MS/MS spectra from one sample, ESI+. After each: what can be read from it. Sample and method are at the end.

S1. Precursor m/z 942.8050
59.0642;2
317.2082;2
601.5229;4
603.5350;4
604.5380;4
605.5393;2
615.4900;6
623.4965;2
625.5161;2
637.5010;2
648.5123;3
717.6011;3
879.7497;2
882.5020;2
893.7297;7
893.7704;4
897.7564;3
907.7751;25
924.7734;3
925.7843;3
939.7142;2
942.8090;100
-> Ion formula probably C59H106NO7+. What was isolated is the M+2 isotope of that ion. Retention time: 566 s.

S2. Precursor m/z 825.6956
184.0718;1
261.2227;1 C18H29O+
523.4603;1
545.4547;2 C35H61O4+
547.4714;1 C35H63O4+
551.5059;7 C35H67O4+
552.5073;12
569.4492;1
571.4706;1 C37H63O4+
575.4923;1
597.4890;5 C39H65O4+
599.5113;2
617.5062;1
625.5182;1 C41H69O4+
807.6757;1
823.0631;1
825.6942;100 C53H93O6+ precursor
-> Ion formula probably C53H93O6+. Retention time: 585 s.

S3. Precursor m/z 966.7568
203.1785;1 C15H23+
217.0201;1
269.2297;1
285.2336;1
287.2414;1
359.2582;1 C23H35O3+
361.2732;2 C23H37O3+
429.3756;11 C29H49O2+
430.3755;11
445.3683;3 C29H49O3+
446.3731;3 C29H50O3+•
601.5134;1
621.4871;2 C41H65O4+
645.4916;8
647.5026;4 C43H67O4+
771.6441;2
772.6553;9 C52H86NO3+ (loss of C11H14O3)
881.7814;1
949.7234;1 C63H97O6+ (loss of NH3)
949.7761;2
963.7021;1
966.7609;100 C63H100NO6+ precursor
-> Ion formula probably C63H100NO6+. (p = 0.81). Retention time: 586 s.

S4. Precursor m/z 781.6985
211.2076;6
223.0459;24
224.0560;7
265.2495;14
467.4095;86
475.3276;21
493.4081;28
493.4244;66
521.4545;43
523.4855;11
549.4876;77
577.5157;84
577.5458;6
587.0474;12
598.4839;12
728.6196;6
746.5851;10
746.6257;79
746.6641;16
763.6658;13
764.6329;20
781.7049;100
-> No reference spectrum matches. No confident formula. Neutral losses: H2O + NH3 to 746.6641. Retention time: 587 s.

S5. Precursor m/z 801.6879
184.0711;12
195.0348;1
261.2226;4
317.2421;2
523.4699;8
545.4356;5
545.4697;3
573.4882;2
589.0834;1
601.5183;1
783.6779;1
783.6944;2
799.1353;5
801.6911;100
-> Ion formula probably C46H94N2O6P+. Retention time: 597 s.

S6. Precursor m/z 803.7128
193.0163;1
221.0489;4
263.2398;2
263.2624;1
313.2712;2
461.2928;2
519.4320;2
521.4576;4 C33H61O4+
523.4753;19 C33H63O4+
547.4745;20 C35H63O4+
547.5192;1
549.4816;2
575.5032;23 C37H67O4+
577.5108;2
603.5425;7
743.6089;4
743.6339;18
783.1807;2
785.6624;5
785.6890;8
799.7109;1
803.7098;100 C51H95O6+ precursor
-> Ion formula probably C51H95O6+. Retention time: 607 s.

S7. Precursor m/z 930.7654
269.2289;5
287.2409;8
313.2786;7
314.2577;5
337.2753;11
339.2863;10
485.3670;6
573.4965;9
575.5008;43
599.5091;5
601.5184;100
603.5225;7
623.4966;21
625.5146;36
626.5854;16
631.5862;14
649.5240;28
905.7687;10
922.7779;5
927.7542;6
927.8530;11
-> Ion formula probably C59H102NaO6+. Retention time: 613 s.

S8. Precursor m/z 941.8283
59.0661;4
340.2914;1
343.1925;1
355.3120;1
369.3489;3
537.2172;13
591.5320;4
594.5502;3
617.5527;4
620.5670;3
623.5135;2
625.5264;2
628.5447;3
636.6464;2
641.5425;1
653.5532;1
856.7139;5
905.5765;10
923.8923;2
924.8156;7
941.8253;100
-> Ion formula probably C59H109N2O6+. Another ion of the same compound would help confirm this. Retention time: 631 s.

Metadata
Organism listed for the study: Homo sapiens/Rattus norvegicus
Method: QTOF positive mode
Title: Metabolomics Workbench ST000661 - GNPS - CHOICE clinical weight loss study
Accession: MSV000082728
